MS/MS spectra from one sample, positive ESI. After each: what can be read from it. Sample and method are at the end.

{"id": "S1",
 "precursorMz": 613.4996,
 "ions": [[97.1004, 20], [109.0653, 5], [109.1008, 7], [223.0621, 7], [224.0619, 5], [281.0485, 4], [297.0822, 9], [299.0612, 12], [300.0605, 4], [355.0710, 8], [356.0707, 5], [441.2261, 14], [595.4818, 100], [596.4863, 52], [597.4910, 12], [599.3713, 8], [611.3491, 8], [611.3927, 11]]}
Precursor loses H2O to 595.4818. Small ions: 109.1008 C8H13+, 97.1004 C7H13+. Retention 11.3 min.

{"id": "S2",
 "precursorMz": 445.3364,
 "ions": [[69.0696, 100, "C5H9+"], [81.0690, 18, "C6H9+"], [83.0852, 33, "C6H11+"], [105.0693, 16, "C8H9+"], [107.0855, 23, "C8H11+"], [125.1320, 80, "C9H17+"], [133.1010, 45], [145.1003, 34, "C11H13+"], [191.1065, 17, "C12H15O2+"], [193.1212, 35, "C12H17O2+"], [257.1889, 17, "C18H25O+ (loss of C10H20O3)"], [285.1841, 39, "C19H25O2+ (loss of C9H20O2)"], [303.1953, 34, "C19H27O3+ (loss of C9H18O)"], [315.2313, 18, "C21H31O2+ (loss of C7H14O2)"], [385.3089, 22, "C26H41O2+ (loss of C2H4O2)"], [409.3089, 42, "C28H41O2+ (loss of 2 H2O)"], [427.3196, 94, "C28H43O3+ (loss of H2O)"], [428.3236, 21]]}
Ion C28H45O4+, likely [M+H]+ of C28H44O4; structure open. (p = 0.80). Retention 11.3 min.

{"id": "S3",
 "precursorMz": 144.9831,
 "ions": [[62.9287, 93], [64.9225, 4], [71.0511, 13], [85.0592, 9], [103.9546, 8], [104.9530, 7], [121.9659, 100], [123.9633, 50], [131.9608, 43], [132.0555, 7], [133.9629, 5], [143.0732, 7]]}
Reads as inorganic or metal-containing ion. (p = 0.80). Retention 11.4 min.

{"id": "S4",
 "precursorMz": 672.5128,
 "ions": [[109.1012, 33, "C8H13+"], [125.0957, 17, "C8H13O+"], [171.1014, 18, "C9H15O3+"], [189.1120, 20, "C9H17O4+"], [227.1275, 100, "C12H19O4+"], [257.1157, 21, "C16H17O3+"], [381.2258, 32], [399.2350, 65, "C21H35O7+"], [400.2404, 22], [467.3706, 38, "C28H51O5+"], [483.3697, 29, "C28H51O6+ (loss of C9H19NO3)"], [625.3980, 22], [626.3991, 51], [637.4642, 59, "C37H65O8+ (loss of H2O + NH3)"], [638.4660, 30], [670.4001, 23], [670.4472, 16], [670.9539, 17]]}
Best ion formula, uncertain: C37H70NO9+. Retention 11.5 min.

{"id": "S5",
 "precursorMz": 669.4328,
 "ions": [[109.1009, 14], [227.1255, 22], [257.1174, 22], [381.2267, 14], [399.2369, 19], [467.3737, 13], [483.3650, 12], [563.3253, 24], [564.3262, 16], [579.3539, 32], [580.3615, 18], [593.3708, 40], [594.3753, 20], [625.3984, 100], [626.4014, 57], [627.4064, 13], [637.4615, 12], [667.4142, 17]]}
Small ions: 109.1009 C8H13+. Retention 11.5 min.

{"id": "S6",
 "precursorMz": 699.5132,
 "ions": [[83.0847, 16, "C6H11+"], [109.1009, 21, "C8H13+"], [123.1158, 15, "C9H15+"], [125.0963, 58, "C8H13O+"], [171.1010, 33, "C9H15O3+"], [189.1111, 42, "C9H17O4+"], [227.1275, 99, "C12H19O4+"], [385.2462, 15], [397.2216, 81, "C21H33O7+"], [398.2208, 20], [415.2320, 100, "C21H35O8+"], [416.2325, 23], [511.3969, 47, "C30H55O6+ (loss of C9H16O4)"], [599.5010, 17], [611.3502, 15], [681.4897, 55, "C39H69O9+ (loss of H2O)"], [682.4967, 22, "C39H70O9+•"], [697.4275, 39]]}
Ion C39H71O10+, likely [M+H]+ of C39H70O10; structure open. (p = 0.83). Retention 11.5 min.

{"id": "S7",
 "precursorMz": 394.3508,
 "ions": [[69.0697, 2], [106.0651, 3], [134.0960, 81, "C9H12N+"], [135.0994, 6], [209.1311, 1], [223.1471, 1], [251.1668, 1], [267.1746, 1], [322.2516, 7, "C23H32N+ (loss of C5H12)"], [323.2588, 3], [375.3038, 2], [394.3460, 100, "precursor"]]}
Tentatively DODPA, CC(C)(C)CC(C)(C)c1ccc(Nc2ccc(C(C)(C)CC(C)(C)C)cc2)cc1 (C28H43N, [M+H]+). Likely class: Benzene and substituted derivatives. (p = 0.69). Retention 11.5 min.
Possible structures for C28H43N [M+H]+ (probability): DODPA, CC(C)(C)CC(C)(C)c1ccc(Nc2ccc(C(C)(C)CC(C)(C)C)cc2)cc1: 0.69; CCCCCC(C)(C)c1ccc(Nc2ccc(C(C)(C)CCCCC)cc2)cc1: 0.12; CCC(C)(C)C(C)(C)c1ccc(Nc2ccc(C(C)(C)C(C)(C)CC)cc2)cc1: 0.04; not listed: 0.15

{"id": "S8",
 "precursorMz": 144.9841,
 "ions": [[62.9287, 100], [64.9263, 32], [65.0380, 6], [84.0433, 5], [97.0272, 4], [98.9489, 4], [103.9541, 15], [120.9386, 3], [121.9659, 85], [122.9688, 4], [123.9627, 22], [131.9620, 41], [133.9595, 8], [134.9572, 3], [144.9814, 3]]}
Reads as inorganic or metal-containing ion. (p = 0.80). Retention 11.6 min.

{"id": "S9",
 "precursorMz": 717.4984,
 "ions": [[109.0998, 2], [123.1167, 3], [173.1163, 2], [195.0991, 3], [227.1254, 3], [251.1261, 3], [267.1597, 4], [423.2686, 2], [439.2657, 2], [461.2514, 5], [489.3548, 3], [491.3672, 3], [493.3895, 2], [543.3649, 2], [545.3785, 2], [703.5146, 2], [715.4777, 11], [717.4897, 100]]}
Small ions: 123.1167 C9H15+. Retention 11.6 min.

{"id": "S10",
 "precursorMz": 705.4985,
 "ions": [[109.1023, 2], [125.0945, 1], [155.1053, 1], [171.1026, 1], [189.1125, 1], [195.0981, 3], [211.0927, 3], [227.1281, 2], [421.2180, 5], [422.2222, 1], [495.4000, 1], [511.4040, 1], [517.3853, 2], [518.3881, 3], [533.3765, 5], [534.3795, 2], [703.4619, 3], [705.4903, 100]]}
No annotation. Retention 11.8 min.

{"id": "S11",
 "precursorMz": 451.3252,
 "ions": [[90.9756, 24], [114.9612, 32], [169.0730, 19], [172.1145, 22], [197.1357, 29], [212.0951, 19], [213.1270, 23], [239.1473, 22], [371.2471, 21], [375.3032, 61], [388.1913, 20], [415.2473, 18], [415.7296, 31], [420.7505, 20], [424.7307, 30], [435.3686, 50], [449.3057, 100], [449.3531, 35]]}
Unassigned. Retention 11.8 min.

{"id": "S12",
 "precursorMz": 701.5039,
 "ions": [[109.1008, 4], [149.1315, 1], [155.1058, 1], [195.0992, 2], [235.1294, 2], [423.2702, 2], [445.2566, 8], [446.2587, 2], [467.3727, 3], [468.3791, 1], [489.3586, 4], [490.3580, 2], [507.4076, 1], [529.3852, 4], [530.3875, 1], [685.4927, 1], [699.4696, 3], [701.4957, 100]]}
Small ions: 149.1315 C11H17+, 109.1008 C8H13+. Retention 12.1 min.

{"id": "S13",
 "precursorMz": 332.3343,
 "ions": [[45.9798, 1], [58.0644, 3, "C3H8N+"], [59.0692, 1], [65.0369, 1], [91.0538, 33, "C7H7+"], [92.0584, 1], [107.0820, 1], [122.0859, 1], [129.9864, 1], [148.1111, 1], [235.1099, 1], [240.2677, 14, "C16H34N+ (loss of C7H8)"], [241.2697, 2], [261.0624, 1], [272.1378, 1], [290.1759, 1], [315.1859, 1], [332.3298, 100, "precursor"]]}
Likely Benzyl-dimethyl-tetradecylammonium, CCCCCCCCCCCCCC[N+](C)(C)Cc1ccccc1 or a close isomer (C23H42N, [M]+). Likely class: Benzene and substituted derivatives. A better scan would help confirm this. (p = 0.87). Retention 12.1 min.
Possible structures for C23H42N [M]+ (probability): Benzyl-dimethyl-tetradecylammonium, CCCCCCCCCCCCCC[N+](C)(C)Cc1ccccc1: 0.87; not listed: 0.13

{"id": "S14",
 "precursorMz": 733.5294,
 "ions": [[109.1017, 2, "C8H13+"], [137.0953, 2, "C9H13O+"], [195.0993, 3, "C9H16NaO3+"], [209.1148, 1, "C10H18NaO3+"], [241.1410, 3, "C11H22NaO4+"], [304.9677, 2], [397.2572, 2], [451.2664, 7], [452.2702, 2], [474.3746, 2], [493.3853, 2], [515.3672, 4, "C30H52NaO5+"], [561.4088, 4, "C32H58NaO6+ (loss of C9H16O3)"], [562.4132, 4], [629.3706, 2], [730.5839, 1], [731.5050, 7], [733.5222, 100, "precursor"]]}
Ion C41H74NaO9+, likely [M+Na]+ of C41H74O9; structure open. (p = 0.90). Retention 12.1 min.

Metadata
Sample origin: Stachybotrys
Mass spectrometer: Xevo G2 Q-Tof
This injection: treatment: SAHA (HDAC inhibitor)
Dataset: Stachybotrys at
